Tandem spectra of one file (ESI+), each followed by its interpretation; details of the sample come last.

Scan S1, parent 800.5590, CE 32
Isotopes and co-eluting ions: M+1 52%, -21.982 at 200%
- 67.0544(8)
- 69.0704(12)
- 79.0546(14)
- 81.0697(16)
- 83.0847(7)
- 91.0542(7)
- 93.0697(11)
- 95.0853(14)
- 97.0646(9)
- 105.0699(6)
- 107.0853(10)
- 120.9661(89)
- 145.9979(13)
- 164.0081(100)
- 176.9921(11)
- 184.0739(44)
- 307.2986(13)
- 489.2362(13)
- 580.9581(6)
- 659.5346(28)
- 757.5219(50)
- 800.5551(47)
Best ion formula, uncertain: C45H80NNaO7P+. Class: Glycerophospholipids. Confidence 0.74. Retention time: 19.3 min.

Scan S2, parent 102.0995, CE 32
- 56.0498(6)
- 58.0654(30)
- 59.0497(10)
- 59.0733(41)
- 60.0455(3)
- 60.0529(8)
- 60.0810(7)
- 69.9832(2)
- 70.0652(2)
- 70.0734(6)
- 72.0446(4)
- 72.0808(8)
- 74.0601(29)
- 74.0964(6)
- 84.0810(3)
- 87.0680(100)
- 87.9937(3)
No confident match or formula. The spectrum may be mixed. Retention time: 19.4 min.

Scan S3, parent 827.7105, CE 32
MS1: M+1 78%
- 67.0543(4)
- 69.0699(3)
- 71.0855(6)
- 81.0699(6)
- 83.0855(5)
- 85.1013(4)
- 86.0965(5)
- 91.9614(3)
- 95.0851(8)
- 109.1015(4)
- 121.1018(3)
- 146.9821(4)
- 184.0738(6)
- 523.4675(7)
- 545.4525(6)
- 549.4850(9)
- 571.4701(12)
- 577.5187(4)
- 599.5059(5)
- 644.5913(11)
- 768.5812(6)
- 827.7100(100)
Fragments with one fitting formula: 95.0851 C7H11+, 81.0699 C6H9+, 71.0855 C5H11+. Retention time: 19.4 min.

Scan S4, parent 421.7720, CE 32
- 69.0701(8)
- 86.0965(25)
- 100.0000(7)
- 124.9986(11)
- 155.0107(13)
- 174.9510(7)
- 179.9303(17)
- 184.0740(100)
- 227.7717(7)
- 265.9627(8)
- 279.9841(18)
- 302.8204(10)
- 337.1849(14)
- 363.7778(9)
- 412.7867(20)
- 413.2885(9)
Fragments with one fitting formula: 86.0965 C5H12N+, 69.0701 C5H9+. The spectrum may be mixed. Retention time: 19.4 min.

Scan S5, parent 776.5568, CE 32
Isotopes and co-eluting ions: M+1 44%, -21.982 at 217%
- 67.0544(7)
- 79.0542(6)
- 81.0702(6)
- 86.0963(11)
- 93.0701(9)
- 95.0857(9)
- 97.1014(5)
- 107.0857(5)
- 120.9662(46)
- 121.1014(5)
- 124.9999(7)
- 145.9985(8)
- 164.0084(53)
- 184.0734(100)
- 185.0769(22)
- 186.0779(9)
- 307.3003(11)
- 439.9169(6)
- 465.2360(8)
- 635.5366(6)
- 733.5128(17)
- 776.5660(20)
Best ion formula, uncertain: C43H80NNaO7P+. Confidence 0.54. Retention time: 19.5 min.

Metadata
Organism or sample type: Homo sapiens
Mass spectrometer: Thermo Q Exactive HF-X Orbitrap
Preparation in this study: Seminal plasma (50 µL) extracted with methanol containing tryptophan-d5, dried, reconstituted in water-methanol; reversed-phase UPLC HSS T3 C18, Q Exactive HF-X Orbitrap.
Birth outcome: Live birth
Clinical group: low semen quality
Material: seminal plasma
This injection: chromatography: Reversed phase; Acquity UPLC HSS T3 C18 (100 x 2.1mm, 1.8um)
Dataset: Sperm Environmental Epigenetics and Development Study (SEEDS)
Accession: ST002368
